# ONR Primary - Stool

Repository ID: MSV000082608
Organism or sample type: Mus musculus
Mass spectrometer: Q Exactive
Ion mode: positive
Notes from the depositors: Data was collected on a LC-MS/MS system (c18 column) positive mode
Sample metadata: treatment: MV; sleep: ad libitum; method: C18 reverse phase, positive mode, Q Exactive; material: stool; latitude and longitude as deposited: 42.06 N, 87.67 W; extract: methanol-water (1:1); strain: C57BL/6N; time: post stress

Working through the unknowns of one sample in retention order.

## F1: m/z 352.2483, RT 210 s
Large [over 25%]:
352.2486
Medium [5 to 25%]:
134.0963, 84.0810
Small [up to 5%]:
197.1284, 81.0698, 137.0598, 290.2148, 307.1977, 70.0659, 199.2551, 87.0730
Tentative composition C20H34NO4+.
Chance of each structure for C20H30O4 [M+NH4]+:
  13-(1,3-benzodioxol-5-yl)tridecanoic acid, O=C(O)CCCCCCCCCCCCc1ccc2c(c1)OCO2 11%
  something else 89%
Peak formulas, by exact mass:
  70.0659 = C4H8N+
  81.0698 = C6H9+
  84.0810 = C5H10N+
  134.0963 = C9H12N+
  137.0598 = C8H9O2+
  352.2486 = C20H34NO4+ precursor

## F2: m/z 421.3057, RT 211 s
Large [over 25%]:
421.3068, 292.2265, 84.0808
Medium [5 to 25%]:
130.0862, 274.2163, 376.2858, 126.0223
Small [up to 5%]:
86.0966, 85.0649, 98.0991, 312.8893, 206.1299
Tentative composition C24H41N2O4+.
Peak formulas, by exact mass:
  84.0808 = C5H10N+
  85.0649 = C5H9O+
  86.0966 = C5H12N+
  130.0862 = C6H12NO2+
  274.2163 = C18H28NO+
  292.2265 = C18H30NO2+
  376.2858 = C23H38NO3+
  421.3068 = C24H41N2O4+ precursor

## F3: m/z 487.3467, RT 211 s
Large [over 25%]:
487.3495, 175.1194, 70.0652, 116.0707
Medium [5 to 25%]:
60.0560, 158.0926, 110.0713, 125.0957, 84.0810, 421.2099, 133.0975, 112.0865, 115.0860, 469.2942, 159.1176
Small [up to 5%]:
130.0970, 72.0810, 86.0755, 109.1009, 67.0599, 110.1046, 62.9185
Low-mass fragments fit 133.0975 C5H13N2O2+, 130.0970 C5H12N3O+, 116.0707 C5H10NO2+, 115.0860 C5H11N2O+, 112.0865 C5H10N3+, 110.0713 C5H8N3+, 109.1009 C8H13+, 84.0810 C5H10N+, 72.0810 C4H10N+, 70.0652 C4H8N+.

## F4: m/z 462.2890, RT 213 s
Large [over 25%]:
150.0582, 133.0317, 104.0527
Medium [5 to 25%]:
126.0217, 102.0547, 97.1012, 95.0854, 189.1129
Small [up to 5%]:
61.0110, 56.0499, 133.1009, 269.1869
Tentative composition C23H44NO6S+.
Peak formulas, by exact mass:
  56.0499 = C3H6N+
  61.0110 = C2H5S+
  95.0854 = C7H11+
  97.1012 = C7H13+
  102.0547 = C4H8NO2+
  104.0527 = C4H10NS+
  126.0217 = C2H8NO3S+
  133.0317 = C5H9O2S+
  133.1009 = C10H13+
  150.0582 = C5H12NO2S+
  189.1129 = C9H17O4+

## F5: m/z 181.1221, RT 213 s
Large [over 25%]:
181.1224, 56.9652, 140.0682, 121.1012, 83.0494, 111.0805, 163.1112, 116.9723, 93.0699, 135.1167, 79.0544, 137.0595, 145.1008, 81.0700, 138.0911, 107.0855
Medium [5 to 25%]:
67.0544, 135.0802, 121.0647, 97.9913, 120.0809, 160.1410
Losses from the precursor: H2O to 163.1112, 2 H2O to 145.1008, CH2O2 to 135.1167, C2H4O2 to 121.1012. Low-mass fragments fit 138.0911 C8H12NO+, 135.1167 C10H15+, 135.0802 C9H11O+, 121.1012 C9H13+, 121.0647 C8H9O+, 120.0809 C8H10N+, 111.0805 C7H11O+, 107.0855 C8H11+, 93.0699 C7H9+, 83.0494 C5H7O+, 81.0700 C6H9+, 79.0544 C6H7+, 67.0544 C5H7+.

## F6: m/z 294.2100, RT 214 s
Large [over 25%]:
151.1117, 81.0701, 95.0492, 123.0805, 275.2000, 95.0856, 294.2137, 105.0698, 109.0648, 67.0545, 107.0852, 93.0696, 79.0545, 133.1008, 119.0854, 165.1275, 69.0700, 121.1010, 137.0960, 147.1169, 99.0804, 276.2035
Low-mass fragments fit 93.0696 C7H9+, 81.0701 C6H9+, 79.0545 C6H7+, 69.0700 C5H9+, 67.0545 C5H7+. Tentative formulas, best first: C14H32NO3S+ (score 0.08, explains 94%).

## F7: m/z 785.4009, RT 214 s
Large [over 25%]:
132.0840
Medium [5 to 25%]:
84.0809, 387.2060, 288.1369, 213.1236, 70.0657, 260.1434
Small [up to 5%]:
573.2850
Ion C38H57N8O8S+, likely [M+H]+ of C38H56N8O8S; structure open.
Chance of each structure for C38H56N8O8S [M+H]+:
  CSCCC(C(=O)NC(CCC(N)=O)C(=O)NC(C(=O)NC(Cc1c[nH]c2ccccc12)C(=O)N1CCCC1C(=O)N1CCCC1C(=O)O)C(C)C)N(C)C (in silico) 10%
  something else 90%
Peak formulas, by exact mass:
  70.0657 = C4H8N+
  84.0809 = C5H10N+
  132.0840 = C6H14NS+

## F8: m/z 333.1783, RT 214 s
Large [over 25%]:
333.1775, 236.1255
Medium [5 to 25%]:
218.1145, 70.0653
Tentative composition C16H26N2NaO4+.
Peak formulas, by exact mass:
  70.0653 = C4H8N+
  218.1145 = C11H17NNaO2+
  236.1255 = C11H19NNaO3+
  333.1775 = C16H26N2NaO4+ precursor

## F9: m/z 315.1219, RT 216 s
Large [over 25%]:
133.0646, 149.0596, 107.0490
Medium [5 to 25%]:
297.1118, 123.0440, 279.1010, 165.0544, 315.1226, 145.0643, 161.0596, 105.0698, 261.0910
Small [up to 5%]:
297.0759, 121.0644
[M+H]+ of C18H18O5; a weak lead is 6-Hydroxyenterolactone, O=C1OCC(Cc2cccc(O)c2)C1Cc1cc(O)ccc1O or something close to it. Class: Furanoid lignans.
Chance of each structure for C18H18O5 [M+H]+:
  5-Hydroxyenterolactone, O=C1OCC(Cc2cccc(O)c2)C1Cc1cc(O)cc(O)c1 26%
  4'-Hydroxyenterolactone, O=C1OCC(Cc2ccc(O)c(O)c2)C1Cc1cccc(O)c1 10%
  4-Hydroxyenterolactone, O=C1OCC(Cc2cccc(O)c2)C1Cc1ccc(O)c(O)c1 8%
  6'-Hydroxyenterolactone, O=C1OCC(Cc2cc(O)ccc2O)C1Cc1cccc(O)c1 4%
  6-Hydroxyenterolactone, O=C1OCC(Cc2cccc(O)c2)C1Cc1cc(O)ccc1O 4%
  something else 48%
Peak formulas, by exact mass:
  105.0698 = C8H9+
  107.0490 = C7H7O+
  121.0644 = C8H9O+
  123.0440 = C7H7O2+
  133.0646 = C9H9O+
  145.0643 = C10H9O+
  149.0596 = C9H9O2+
  161.0596 = C10H9O2+
  165.0544 = C9H9O3+
  261.0910 = C18H13O2+
  279.1010 = C18H15O3+
  297.1118 = C18H17O4+
  315.1226 = C18H19O5+ precursor

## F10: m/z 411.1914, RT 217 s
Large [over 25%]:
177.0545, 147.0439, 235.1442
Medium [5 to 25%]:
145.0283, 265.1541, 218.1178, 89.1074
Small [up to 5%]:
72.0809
Likely COc1cc(C=CC(=O)NCCCCNC(=O)C=Cc2ccc(O)cc2)ccc1O (C23H26N2O5, [M+H]+). Class: Cinnamic acids and derivatives.
Chance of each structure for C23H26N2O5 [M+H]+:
  COc1cc(C=CC(=O)NCCCCNC(=O)C=Cc2ccc(O)cc2)ccc1O 73%
  Coumaroyl feruloylputrescine, COc1cc(C=CC(=O)N(CCCCN)C(=O)C=Cc2ccc(O)cc2)ccc1O 4%
  something else 23%
Peak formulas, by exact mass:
  72.0809 = C4H10N+
  89.1074 = C4H13N2+
  145.0283 = C9H5O2+
  147.0439 = C9H7O2+ coumaroyl acylium
  177.0545 = C10H9O3+ feruloyl acylium
  218.1178 = C13H16NO2+ (piece *CCCCNC(=O)C=Cc1ccc(O)cc1)
  235.1442 = C13H19N2O2+ (piece *NCCCCNC(=O)C=Cc1ccc(O)cc1)
  265.1541 = C14H21N2O3+

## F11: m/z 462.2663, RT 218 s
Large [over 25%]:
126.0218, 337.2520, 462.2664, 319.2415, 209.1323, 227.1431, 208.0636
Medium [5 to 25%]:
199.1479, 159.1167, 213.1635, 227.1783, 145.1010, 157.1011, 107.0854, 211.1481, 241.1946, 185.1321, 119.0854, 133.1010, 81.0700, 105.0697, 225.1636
Tentative composition C26H40NO4S+.
Peak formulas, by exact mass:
  81.0700 = C6H9+
  105.0697 = C8H9+
  107.0854 = C8H11+
  119.0854 = C9H11+
  126.0218 = C2H8NO3S+
  133.1010 = C10H13+
  145.1010 = C11H13+
  157.1011 = C12H13+
  159.1167 = C12H15+
  185.1321 = C14H17+
  199.1479 = C15H19+
  208.0636 = C7H14NO4S+
  209.1323 = C16H17+
  211.1481 = C16H19+
  213.1635 = C16H21+
  225.1636 = C17H21+
  227.1431 = C16H19O+
  227.1783 = C17H23+
  241.1946 = C18H25+
  319.2415 = C24H31+
  337.2520 = C24H33O+
  462.2664 = C26H40NO4S+ precursor

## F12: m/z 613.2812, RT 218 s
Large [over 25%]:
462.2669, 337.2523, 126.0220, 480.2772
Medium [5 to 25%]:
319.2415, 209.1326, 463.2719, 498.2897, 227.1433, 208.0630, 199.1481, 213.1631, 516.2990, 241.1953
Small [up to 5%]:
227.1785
Ion formula C26H49N2O10S2+; adduct and structure open. Class: Steroids and steroid derivatives.
Peak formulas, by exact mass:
  126.0220 = C2H8NO3S+
  199.1481 = C15H19+
  213.1631 = C16H21+
  227.1433 = C16H19O+
  227.1785 = C17H23+
  241.1953 = C18H25+
  498.2897 = C23H48NO6S2+
  516.2990 = C26H46NO7S+

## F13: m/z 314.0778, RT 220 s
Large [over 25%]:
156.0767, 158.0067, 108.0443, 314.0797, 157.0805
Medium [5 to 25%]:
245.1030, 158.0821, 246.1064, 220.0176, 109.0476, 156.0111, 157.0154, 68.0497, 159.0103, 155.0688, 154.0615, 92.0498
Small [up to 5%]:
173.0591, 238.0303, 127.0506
Low-mass fragments fit 156.0767 C6H10N3O2+, 108.0443 C6H6NO+, 92.0498 C6H6N+, 68.0497 C4H6N+.

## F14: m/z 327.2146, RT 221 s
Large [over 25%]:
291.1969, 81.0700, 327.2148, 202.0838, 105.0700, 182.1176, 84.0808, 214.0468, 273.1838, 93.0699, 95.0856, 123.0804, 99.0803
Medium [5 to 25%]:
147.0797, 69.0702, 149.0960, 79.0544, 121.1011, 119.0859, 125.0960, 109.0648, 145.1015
Losses from the precursor: 3 H2O to 273.1838. Low-mass fragments fit 149.0960 C10H13O+, 145.1015 C11H13+, 125.0960 C8H13O+, 123.0804 C8H11O+, 121.1011 C9H13+, 119.0859 C9H11+, 109.0648 C7H9O+, 105.0700 C8H9+, 99.0803 C6H11O+, 95.0856 C7H11+, 93.0699 C7H9+, 84.0808 C5H10N+, 81.0700 C6H9+, 79.0544 C6H7+, 69.0702 C5H9+.

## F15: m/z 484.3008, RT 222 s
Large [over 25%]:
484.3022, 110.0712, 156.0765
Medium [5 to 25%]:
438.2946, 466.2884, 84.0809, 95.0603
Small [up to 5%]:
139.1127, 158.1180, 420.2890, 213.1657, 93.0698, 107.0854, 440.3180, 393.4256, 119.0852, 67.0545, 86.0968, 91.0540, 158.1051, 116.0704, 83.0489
Ion C24H42N3O7+, likely [M+H]+ of C24H41N3O7; structure open. A better scan would help confirm this.
Peak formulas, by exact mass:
  67.0545 = C5H7+
  83.0489 = C5H7O+
  84.0809 = C5H10N+
  86.0968 = C5H12N+
  91.0540 = C7H7+
  93.0698 = C7H9+
  95.0603 = C5H7N2+
  107.0854 = C8H11+
  110.0712 = C5H8N3+
  116.0704 = C5H10NO2+
  119.0852 = C9H11+
  156.0765 = C6H10N3O2+
  158.1180 = C8H16NO2+
  438.2946 = C23H40N3O5+
  484.3022 = C24H42N3O7+ precursor

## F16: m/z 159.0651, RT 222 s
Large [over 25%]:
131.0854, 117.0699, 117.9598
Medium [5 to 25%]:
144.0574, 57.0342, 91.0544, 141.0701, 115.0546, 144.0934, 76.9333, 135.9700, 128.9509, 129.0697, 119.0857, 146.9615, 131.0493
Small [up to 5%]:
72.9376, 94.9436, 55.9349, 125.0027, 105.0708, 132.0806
Tentative composition C7H11O4+. A better scan would help confirm this.

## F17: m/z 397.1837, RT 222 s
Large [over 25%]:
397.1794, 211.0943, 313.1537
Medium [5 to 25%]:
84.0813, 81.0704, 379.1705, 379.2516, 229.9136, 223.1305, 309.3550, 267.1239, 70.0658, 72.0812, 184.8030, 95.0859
Low-mass fragments fit 95.0859 C7H11+, 84.0813 C5H10N+, 81.0704 C6H9+, 72.0812 C4H10N+, 70.0658 C4H8N+. Tentative formulas, best first: C19H26N4NaO4+ (score 0.08, explains 71%).

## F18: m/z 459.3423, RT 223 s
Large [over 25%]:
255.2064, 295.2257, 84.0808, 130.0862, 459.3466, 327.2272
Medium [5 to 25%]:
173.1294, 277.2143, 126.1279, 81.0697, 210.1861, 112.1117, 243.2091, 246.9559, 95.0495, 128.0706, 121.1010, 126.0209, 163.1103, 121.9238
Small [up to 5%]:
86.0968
Ion C24H47N2O6+, likely [M+H]+ of C24H46N2O6; structure open. Class: Carboxylic acids and derivatives.
Peak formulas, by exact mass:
  81.0697 = C6H9+
  84.0808 = C5H10N+
  86.0968 = C5H12N+
  95.0495 = C6H7O+
  112.1117 = C7H14N+
  121.1010 = C9H13+
  126.1279 = C8H16N+
  128.0706 = C6H10NO2+
  130.0862 = C6H12NO2+
  173.1294 = C8H17N2O2+
  210.1861 = C13H24NO+
  255.2064 = C14H27N2O2+
  295.2257 = C18H31O3+
  327.2272 = C17H31N2O4+
  459.3466 = C24H47N2O6+ precursor

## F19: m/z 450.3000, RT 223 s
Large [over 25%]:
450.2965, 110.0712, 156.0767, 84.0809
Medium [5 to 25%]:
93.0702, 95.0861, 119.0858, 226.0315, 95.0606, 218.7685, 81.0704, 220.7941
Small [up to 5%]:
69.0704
Low-mass fragments fit 156.0767 C6H10N3O2+, 119.0858 C9H11+, 110.0712 C5H8N3+, 95.0861 C7H11+, 95.0606 C5H7N2+, 93.0702 C7H9+, 84.0809 C5H10N+, 81.0704 C6H9+.

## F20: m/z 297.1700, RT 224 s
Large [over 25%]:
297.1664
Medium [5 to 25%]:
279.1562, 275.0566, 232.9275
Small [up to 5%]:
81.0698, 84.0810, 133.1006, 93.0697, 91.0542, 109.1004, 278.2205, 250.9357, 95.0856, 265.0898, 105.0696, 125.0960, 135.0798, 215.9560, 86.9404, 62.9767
Low-mass fragments fit 133.1006 C10H13+, 125.0960 C8H13O+, 109.1004 C8H13+, 105.0696 C8H9+, 95.0856 C7H11+, 93.0697 C7H9+, 91.0542 C7H7+, 84.0810 C5H10N+, 81.0698 C6H9+.

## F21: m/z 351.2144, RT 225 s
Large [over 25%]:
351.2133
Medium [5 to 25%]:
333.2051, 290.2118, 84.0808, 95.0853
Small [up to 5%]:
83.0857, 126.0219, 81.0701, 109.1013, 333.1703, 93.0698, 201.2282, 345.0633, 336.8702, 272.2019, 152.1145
Losses from the precursor: H2O to 333.2051. Low-mass fragments fit 109.1013 C8H13+, 95.0853 C7H11+, 93.0698 C7H9+, 84.0808 C5H10N+, 83.0857 C6H11+, 81.0701 C6H9+.

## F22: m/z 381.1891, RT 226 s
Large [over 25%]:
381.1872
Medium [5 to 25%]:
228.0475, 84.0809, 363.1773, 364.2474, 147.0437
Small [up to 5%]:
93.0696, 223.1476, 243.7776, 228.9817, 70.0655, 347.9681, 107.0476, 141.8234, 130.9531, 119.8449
Low-mass fragments fit 93.0696 C7H9+, 84.0809 C5H10N+, 70.0655 C4H8N+.
